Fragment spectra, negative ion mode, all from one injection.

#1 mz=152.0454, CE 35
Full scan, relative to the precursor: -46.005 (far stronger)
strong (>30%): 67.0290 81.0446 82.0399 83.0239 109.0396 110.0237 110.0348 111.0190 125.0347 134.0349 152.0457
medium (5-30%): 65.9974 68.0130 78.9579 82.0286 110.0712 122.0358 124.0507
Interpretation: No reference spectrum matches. No formula scored well. Mass differences fit H2O to 134.0349, HCN to 125.0347, C2H2O to 110.0348, HNCO to 109.0396. Small ions: 122.0358 C5H4N3O-. Elutes at 21.3 min.

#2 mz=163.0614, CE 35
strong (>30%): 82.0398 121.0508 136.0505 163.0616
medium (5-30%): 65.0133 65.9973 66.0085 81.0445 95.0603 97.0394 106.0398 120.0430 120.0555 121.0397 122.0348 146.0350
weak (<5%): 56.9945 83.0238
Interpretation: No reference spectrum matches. No formula scored well. Mass differences fit HCN to 136.0505, C2H2O to 121.0508, HNCO to 120.0555. Elutes at 21.3 min.

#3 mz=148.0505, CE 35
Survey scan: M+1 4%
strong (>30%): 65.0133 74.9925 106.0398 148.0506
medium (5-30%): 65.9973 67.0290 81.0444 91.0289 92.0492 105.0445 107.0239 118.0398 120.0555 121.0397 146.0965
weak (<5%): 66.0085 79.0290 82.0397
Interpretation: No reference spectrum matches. No formula scored well. Mass differences fit HCN to 121.0397, C2H2O to 106.0398. Elutes at 21.3 min.

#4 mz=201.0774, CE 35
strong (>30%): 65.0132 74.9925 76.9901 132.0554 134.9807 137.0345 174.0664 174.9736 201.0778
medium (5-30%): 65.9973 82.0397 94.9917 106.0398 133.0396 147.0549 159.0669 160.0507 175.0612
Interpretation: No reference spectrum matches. No formula scored well. Mass differences fit HCN to 174.0664, C2H2O to 159.0669. Small ions: 159.0669 C7H11O4-. Elutes at 21.4 min.

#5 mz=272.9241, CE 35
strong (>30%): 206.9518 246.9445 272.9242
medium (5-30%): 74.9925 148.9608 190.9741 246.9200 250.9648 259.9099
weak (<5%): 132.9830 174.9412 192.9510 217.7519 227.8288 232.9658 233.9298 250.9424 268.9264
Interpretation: Likely inorganic or metal-containing ion. Elutes at 21.4 min.

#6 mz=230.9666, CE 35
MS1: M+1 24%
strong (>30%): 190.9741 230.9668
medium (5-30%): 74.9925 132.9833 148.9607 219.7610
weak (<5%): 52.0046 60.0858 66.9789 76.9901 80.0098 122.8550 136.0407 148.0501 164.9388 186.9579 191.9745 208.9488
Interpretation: Likely inorganic or metal-containing ion. Elutes at 21.4 min.

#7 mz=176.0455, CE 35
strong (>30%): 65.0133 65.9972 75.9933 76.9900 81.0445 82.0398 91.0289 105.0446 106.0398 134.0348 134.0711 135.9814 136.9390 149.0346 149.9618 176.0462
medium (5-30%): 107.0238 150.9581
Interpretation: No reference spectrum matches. No formula scored well. Mass differences fit HCN to 149.0346, C2H2O to 134.0348. The spectrum may be mixed. Elutes at 21.4 min.

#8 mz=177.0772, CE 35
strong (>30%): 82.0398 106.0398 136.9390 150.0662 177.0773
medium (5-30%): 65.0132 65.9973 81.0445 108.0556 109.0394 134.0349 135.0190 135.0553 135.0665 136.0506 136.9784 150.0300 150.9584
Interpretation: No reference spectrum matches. No formula scored well. Mass differences fit HCN to 150.0662, C2H2O to 135.0665. Elutes at 21.4 min.

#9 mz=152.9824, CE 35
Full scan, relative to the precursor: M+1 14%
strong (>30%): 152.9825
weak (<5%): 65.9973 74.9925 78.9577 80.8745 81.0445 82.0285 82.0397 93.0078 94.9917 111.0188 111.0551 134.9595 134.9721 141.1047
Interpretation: Tentative composition C6HO5-. Possibly formed in the source. Elutes at 21.4 min.

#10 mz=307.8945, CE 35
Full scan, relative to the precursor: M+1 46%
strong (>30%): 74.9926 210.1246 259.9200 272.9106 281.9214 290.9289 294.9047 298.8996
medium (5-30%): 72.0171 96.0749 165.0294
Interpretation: Likely inorganic or metal-containing ion. Elutes at 21.5 min.

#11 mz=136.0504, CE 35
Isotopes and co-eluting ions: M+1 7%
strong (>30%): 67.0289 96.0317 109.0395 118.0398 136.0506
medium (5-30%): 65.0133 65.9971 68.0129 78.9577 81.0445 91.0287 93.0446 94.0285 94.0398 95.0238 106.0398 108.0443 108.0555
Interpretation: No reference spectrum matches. No formula scored well. Mass differences fit H2O to 118.0398, HCN to 109.0395, CH2O to 106.0398, C2H2O to 94.0398. Elutes at 21.5 min.

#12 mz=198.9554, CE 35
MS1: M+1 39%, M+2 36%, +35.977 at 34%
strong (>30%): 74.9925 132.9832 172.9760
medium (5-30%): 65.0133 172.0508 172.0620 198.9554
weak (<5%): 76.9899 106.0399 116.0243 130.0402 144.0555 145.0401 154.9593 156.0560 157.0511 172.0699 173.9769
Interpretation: Likely inorganic or metal-containing ion. Elutes at 21.5 min.

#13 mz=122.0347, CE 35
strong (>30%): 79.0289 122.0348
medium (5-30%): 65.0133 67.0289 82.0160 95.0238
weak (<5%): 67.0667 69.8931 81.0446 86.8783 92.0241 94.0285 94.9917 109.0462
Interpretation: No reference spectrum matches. No formula scored well. Mass differences fit HCN to 95.0238, CH2O to 92.0241, HNCO to 79.0289. Elutes at 21.5 min.

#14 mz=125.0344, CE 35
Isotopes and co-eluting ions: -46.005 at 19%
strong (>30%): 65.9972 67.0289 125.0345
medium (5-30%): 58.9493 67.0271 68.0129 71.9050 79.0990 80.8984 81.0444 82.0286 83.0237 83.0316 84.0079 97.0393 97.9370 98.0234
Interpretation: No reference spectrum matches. No formula scored well. Mass differences fit HCN to 98.0234, CO to 97.0393, C2H2O to 83.0237, HNCO to 82.0286. Elutes at 21.5 min.

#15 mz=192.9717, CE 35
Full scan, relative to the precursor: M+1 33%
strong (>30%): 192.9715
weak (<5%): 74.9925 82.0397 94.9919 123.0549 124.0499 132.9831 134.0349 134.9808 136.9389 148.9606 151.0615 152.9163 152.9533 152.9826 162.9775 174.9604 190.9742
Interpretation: Likely inorganic or metal-containing ion. Elutes at 21.6 min.

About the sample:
MS platform: Q Exactive
Sample metadata: treatment: 13C7,15N-labelled homarine; dose: 90 nM; time: 48 hours; setting: Puget Sound seawater, 8 m depth, summer; method: HILIC negative mode DDA; material: marine particulate matter on filter; latitude and longitude as deposited: 48.15 N, 123.01 W
Data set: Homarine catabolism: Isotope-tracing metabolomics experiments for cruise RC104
